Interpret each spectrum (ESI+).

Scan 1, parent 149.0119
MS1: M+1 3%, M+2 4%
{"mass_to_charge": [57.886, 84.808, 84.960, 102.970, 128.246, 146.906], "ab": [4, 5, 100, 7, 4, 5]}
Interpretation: Probably not a sample metabolite as such: calcium adduct ion, CaC3H9O4+. This scan alone may not settle the call. Retention time: 6.6 min. Collision energy 40.

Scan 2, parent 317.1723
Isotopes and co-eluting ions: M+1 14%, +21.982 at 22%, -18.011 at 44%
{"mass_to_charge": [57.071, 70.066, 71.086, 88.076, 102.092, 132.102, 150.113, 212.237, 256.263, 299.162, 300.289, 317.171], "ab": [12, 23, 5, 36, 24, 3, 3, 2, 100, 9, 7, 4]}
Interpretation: By mass alone: 102.092 C5H12NO+, 88.076 C4H10NO+, 70.066 C4H8N+. Retention time: 6.6 min. Collision energy 40.

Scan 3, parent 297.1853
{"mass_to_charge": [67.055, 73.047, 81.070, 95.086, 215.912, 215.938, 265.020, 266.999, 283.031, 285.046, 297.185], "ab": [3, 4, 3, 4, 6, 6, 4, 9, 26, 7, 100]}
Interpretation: By mass alone: 95.086 C7H11+, 81.070 C6H9+, 67.055 C5H7+. The spectrum may be mixed. Retention time: 6.6 min. Collision energy 40.

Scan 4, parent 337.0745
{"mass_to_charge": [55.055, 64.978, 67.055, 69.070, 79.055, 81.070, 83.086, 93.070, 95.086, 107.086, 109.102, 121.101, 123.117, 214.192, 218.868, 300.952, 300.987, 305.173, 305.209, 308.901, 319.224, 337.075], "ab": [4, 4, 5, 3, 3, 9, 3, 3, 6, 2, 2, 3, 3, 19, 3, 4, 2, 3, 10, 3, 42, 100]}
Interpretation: By mass alone: 95.086 C7H11+, 81.070 C6H9+, 67.055 C5H7+. The spectrum may be mixed. Retention time: 6.7 min. Collision energy 40.

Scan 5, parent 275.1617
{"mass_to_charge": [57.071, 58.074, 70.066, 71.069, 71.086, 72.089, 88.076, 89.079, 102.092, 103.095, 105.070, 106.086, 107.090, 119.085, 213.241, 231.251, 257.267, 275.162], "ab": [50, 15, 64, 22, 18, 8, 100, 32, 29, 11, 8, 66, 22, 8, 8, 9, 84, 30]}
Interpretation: By mass alone: 106.086 C4H12NO2+, 88.076 C4H10NO+, 70.066 C4H8N+. The spectrum may be mixed. Retention time: 6.7 min. Collision energy 40.

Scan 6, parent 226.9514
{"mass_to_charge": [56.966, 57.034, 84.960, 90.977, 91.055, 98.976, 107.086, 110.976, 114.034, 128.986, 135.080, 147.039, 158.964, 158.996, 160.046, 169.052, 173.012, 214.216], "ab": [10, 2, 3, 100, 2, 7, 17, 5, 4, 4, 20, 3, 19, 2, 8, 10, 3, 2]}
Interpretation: Probably not a sample metabolite as such: salt cluster ion, C3H3O6Na4+. This scan alone may not settle the call. The spectrum may be mixed. Retention time: 6.7 min. Collision energy 40.

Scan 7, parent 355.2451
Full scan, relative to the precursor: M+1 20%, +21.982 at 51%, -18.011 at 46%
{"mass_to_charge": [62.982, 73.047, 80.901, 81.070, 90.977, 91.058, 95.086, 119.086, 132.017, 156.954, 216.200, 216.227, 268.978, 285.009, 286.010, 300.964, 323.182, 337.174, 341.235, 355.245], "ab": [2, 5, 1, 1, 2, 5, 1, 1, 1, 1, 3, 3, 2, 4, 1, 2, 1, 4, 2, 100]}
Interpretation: Best ion formula, uncertain: C18H36NaO5+. Another ion of the same compound would help confirm this. Retention time: 6.7 min. Collision energy 40.

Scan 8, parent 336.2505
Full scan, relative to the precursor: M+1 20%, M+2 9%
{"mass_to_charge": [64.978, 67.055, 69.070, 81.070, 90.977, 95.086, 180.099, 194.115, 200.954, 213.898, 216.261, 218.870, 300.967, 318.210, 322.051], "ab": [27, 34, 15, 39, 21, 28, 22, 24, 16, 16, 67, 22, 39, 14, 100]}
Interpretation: By mass alone: 95.086 C7H11+, 81.070 C6H9+, 67.055 C5H7+. Retention time: 7.1 min. Collision energy 40.

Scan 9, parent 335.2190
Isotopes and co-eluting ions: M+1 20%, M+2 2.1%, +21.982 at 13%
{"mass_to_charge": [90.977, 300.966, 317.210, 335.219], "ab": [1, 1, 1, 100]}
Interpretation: Best ion formula, uncertain: C18H32NaO4+. Retention time: 7.1 min. Collision energy 40.

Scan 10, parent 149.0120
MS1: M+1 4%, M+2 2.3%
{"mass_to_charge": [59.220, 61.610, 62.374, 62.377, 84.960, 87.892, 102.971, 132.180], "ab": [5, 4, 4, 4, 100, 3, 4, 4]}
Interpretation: Probably not a sample metabolite as such: calcium adduct ion, CaC3H9O4+. This scan alone may not settle the call. Retention time: 7.2 min. Collision energy 40.

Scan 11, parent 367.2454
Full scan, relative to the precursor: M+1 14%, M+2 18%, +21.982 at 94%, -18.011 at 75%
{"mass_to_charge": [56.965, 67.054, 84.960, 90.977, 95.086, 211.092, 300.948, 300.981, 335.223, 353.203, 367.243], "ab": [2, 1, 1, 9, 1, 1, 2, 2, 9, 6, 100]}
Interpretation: By mass alone: 95.086 C7H11+, 67.054 C5H7+. Retention time: 7.2 min. Collision energy 40.

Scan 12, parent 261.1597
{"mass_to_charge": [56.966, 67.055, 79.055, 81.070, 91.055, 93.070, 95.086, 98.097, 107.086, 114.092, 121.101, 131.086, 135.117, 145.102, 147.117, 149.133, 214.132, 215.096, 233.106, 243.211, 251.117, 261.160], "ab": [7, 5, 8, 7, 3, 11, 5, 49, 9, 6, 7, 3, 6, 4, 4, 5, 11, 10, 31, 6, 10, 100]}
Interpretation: Likely formula C15H20N2O2 ([M+H]+, ion C15H21N2O2+). The spectrum may be mixed. Retention time: 7.2 min. Collision energy 40.

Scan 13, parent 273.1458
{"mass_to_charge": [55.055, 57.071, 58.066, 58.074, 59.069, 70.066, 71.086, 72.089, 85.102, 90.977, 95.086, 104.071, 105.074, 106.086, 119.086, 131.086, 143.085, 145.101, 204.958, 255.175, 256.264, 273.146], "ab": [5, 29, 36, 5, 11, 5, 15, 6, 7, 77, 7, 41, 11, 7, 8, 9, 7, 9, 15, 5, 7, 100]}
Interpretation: By mass alone: 104.071 C4H10NO2+, 58.066 C3H8N+, 57.071 C4H9+. The spectrum may be mixed. Retention time: 7.3 min. Collision energy 40.

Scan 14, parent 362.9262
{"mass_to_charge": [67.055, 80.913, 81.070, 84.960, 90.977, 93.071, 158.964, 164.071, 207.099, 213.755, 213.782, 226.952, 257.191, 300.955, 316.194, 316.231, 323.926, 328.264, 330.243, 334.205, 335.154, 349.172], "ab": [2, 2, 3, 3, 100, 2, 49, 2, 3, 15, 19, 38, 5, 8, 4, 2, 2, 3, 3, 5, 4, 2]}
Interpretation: Likely inorganic or metal-containing ion. The spectrum may be mixed. Retention time: 7.3 min. Collision energy 40.

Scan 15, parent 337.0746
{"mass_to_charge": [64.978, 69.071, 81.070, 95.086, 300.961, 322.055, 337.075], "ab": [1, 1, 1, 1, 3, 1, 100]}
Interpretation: By mass alone: 95.086 C7H11+, 81.070 C6H9+, 69.071 C5H9+. Retention time: 7.4 min. Collision energy 40.

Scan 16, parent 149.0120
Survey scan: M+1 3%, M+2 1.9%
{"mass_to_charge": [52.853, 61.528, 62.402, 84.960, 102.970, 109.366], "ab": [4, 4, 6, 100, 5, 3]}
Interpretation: Probably not a sample metabolite as such: calcium adduct ion, CaC3H9O4+. Retention time: 7.4 min. Collision energy 40.

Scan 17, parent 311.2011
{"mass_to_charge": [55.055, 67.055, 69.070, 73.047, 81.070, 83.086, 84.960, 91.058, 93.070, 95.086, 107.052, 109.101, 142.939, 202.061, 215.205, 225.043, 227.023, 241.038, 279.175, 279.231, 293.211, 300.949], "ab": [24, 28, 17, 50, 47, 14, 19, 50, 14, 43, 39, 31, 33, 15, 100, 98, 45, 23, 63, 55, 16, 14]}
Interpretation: Best ion formula, uncertain: C21H27O2+. The call may need more than this one scan. The spectrum may be mixed. Retention time: 7.4 min. Collision energy 40.

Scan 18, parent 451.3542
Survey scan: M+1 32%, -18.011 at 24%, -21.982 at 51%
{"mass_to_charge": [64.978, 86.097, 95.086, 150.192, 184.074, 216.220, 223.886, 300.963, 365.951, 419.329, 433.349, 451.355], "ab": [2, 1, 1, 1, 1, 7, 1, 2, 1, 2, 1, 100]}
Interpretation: Neutral losses: CH4O to 419.329. By mass alone: 95.086 C7H11+, 86.097 C5H12N+. Retention time: 7.5 min. Collision energy 40.

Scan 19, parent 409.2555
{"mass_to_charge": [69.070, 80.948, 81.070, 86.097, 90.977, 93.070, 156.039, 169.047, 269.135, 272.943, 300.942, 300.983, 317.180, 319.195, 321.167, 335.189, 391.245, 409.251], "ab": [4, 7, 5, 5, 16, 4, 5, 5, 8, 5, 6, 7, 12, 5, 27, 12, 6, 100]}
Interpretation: By mass alone: 93.070 C7H9+, 86.097 C5H12N+, 81.070 C6H9+. The spectrum may be mixed. Retention time: 7.5 min. Collision energy 40.

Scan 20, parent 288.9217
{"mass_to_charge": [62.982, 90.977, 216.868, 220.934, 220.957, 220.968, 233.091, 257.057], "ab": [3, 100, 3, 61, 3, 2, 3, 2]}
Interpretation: Likely inorganic or metal-containing ion. The spectrum may be mixed. Retention time: 7.5 min. Collision energy 40.

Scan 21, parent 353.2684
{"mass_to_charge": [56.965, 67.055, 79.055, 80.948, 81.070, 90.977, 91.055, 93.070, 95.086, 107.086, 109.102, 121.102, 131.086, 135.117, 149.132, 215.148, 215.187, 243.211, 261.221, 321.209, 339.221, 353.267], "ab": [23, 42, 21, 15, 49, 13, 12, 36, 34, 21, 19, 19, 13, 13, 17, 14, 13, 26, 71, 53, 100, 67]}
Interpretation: Best ion formula, uncertain: C21H37O4+. The spectrum may be mixed. Retention time: 7.5 min. Collision energy 40.

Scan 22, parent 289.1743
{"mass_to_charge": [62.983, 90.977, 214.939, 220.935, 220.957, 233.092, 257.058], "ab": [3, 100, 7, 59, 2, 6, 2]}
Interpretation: Likely inorganic or metal-containing ion. The spectrum may be mixed. Retention time: 7.5 min. Collision energy 40.

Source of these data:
Organism: Triticum aestivum
MS platform: Thermo Q Exactive HF-X Orbitrap
Sample metadata: extract: 80% methanol; material: grain; method: positive polarity, C18; strain: Zhengmai 7698; chromatography: Reversed phase; Thermo Hypersil GOLD C18 (100 x 2.1mm, 1.9um); sample source: wheat grains
Data set: Comparative untargeted metabolomics analysis the wheat grains in cultivars zhengmai 7698 and zhoumai 22
Accession: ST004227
